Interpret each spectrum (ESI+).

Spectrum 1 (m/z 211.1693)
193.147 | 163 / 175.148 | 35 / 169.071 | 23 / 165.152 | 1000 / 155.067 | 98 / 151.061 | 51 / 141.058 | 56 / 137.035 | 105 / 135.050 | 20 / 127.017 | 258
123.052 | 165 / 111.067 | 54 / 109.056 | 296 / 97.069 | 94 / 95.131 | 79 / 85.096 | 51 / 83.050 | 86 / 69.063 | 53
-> The ion is C13H23O2+. This scan alone may not settle the call. Much of the strong signal is not assigned to this ion. tR 11.6 min.

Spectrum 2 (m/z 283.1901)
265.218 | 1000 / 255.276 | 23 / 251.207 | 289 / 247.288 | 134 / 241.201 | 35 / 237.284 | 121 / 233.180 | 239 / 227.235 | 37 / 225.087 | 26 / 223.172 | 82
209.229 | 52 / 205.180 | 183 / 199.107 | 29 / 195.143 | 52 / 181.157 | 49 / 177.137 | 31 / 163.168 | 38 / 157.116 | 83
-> Ion formula probably C16H27O4+. This scan alone may not settle the call. Much of the strong signal is not assigned to this ion. tR 11.2 min.

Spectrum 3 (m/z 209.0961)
209.096 | 1000 C15H13O+ precursor / 191.180 | 12 / 191.143 | 6 / 191.086 | 23 C15H11+ / 181.101 | 22 C14H13+ / 167.143 | 9 / 153.127 | 29 / 151.148 | 9 / 139.112 | 8 / 135.117 | 20
131.049 | 275 C9H7O+ / 125.096 | 20 / 121.101 | 8 / 109.101 | 11 / 107.085 | 7 / 105.033 | 37 C7H5O+ / 103.054 | 16 C8H7+ / 95.085 | 14
-> Tentatively Chalcone, O=C(C=Cc1ccccc1)c1ccccc1 (C15H12O, [M+H]+). Confidence 0.65. tR 11.3 min.
Possible structures for C15H12O [M+H]+ (probability): Chalcone, O=C(C=Cc1ccccc1)c1ccccc1 (0.65); other (0.35)

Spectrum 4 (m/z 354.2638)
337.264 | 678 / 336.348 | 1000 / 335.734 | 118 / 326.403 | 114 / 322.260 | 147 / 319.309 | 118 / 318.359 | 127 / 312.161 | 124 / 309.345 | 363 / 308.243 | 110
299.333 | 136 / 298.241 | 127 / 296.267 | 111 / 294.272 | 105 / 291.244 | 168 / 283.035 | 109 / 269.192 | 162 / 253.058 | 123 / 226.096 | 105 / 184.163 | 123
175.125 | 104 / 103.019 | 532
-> Ion formula probably C20H36NO4+. Much of the strong signal is not assigned to this ion. tR 11.5 min.

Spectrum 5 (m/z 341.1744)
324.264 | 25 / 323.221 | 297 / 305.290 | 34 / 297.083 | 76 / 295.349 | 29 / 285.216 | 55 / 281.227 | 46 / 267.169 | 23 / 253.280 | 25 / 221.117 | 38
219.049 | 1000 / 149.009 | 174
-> The ion is C21H25O4+. This scan alone may not settle the call. Much of the strong signal is not assigned to this ion. tR 11.6 min.

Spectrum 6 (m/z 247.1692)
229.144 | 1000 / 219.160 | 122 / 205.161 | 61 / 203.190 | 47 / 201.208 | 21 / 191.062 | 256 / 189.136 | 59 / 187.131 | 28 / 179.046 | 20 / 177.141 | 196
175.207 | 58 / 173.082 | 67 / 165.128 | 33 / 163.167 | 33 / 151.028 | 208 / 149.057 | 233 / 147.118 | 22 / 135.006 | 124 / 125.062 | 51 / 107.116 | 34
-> The ion is C16H23O2+. This scan alone may not settle the call. Much of the strong signal is not assigned to this ion. tR 11.0 min.

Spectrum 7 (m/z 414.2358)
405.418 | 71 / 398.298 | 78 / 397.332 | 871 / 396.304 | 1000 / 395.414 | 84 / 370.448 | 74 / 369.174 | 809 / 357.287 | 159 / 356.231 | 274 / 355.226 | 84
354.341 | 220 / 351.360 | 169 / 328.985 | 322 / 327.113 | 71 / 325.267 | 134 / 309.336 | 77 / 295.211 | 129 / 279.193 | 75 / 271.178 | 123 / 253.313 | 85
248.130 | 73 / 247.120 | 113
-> The ion is C21H33N3NaO4+. Another ion of the same compound would help confirm this. tR 10.9 min.

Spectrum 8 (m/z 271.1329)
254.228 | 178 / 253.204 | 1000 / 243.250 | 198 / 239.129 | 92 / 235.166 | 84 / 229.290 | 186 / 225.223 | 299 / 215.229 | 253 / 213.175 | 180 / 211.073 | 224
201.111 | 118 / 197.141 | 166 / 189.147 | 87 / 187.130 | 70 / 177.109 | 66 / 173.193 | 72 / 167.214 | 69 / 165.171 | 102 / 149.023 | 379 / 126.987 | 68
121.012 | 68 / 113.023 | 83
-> The ion is C17H19O3+. This scan alone may not settle the call. Much of the strong signal is not assigned to this ion. tR 11.2 min.

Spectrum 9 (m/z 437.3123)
392.254 | 1000 C21H34N3O4+ / 374.243 | 328 C21H32N3O3+ / 308.197 | 437 C16H26N3O3+
-> Ion formula probably C23H41N4O4+. Confidence 0.54. tR 11.3 min.

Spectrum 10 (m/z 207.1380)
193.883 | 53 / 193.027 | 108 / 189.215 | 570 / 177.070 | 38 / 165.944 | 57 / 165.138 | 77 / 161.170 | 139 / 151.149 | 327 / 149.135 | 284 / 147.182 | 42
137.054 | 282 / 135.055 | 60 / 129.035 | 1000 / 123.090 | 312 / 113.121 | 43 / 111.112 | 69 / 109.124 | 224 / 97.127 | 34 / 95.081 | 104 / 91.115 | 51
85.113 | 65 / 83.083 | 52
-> The ion is C13H19O2+. This scan alone may not settle the call. Much of the strong signal is not assigned to this ion. tR 11.5 min.

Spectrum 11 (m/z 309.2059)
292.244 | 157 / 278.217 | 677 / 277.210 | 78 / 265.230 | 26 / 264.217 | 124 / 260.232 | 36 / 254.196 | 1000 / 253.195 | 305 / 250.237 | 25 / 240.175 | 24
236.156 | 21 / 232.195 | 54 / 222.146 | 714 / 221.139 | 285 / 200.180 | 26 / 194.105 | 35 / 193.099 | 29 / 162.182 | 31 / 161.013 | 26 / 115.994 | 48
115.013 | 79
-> The ion is C18H29O4+. This scan alone may not settle the call. Much of the strong signal is not assigned to this ion. tR 11.5 min.

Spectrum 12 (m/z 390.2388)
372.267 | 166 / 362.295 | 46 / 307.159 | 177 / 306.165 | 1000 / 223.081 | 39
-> Ion formula probably C21H32N3O4+. This scan alone may not settle the call. Much of the strong signal is not assigned to this ion. tR 11.4 min.

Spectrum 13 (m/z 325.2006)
308.295 | 31 / 294.147 | 30 / 293.174 | 147 C17H25O4+ / 269.138 | 188 C14H21O5+ / 265.988 | 44 / 265.178 | 136 / 252.232 | 69 / 252.115 | 35 / 251.126 | 45 / 237.112 | 1000 C13H17O4+
221.095 | 35 / 209.117 | 559 C12H17O3+ / 206.189 | 32 / 205.101 | 104 / 193.101 | 31 / 149.133 | 32 / 149.060 | 83 C9H9O2+ / 140.143 | 466 / 123.117 | 70 C9H15+ / 105.070 | 42 C8H9+
105.033 | 160 C7H5O+ / 91.054 | 65 C7H7+
-> Ion formula probably C18H29O5+. This scan alone may not settle the call. Confidence 0.68. tR 11.1 min.

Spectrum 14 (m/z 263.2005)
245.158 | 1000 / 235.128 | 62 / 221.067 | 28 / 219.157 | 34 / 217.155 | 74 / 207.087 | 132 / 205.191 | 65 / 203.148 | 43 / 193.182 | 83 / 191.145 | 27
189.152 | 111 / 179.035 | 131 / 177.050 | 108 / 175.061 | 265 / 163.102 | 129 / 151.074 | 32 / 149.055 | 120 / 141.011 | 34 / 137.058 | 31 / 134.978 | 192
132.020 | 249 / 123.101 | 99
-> Ion formula probably C17H27O2+. This scan alone may not settle the call. Much of the strong signal is not assigned to this ion. tR 11.3 min.

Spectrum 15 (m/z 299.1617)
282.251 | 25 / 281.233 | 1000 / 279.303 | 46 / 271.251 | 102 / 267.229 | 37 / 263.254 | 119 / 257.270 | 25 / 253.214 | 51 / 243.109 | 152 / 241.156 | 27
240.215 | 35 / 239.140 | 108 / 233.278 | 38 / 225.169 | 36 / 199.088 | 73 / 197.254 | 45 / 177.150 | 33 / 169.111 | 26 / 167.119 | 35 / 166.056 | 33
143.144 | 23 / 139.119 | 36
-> Ion formula probably C17H24NaO3+. Another ion of the same compound would help confirm this. Much of the strong signal is not assigned to this ion. tR 11.1 min.

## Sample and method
Species: Homo sapiens
MS platform: LTQ Orbitrap Velos
Time: 0 h
Method: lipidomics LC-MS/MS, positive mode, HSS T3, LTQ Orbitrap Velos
Treatment: icMERS-CoV infection
Material: primary lung fibroblasts
Dataset: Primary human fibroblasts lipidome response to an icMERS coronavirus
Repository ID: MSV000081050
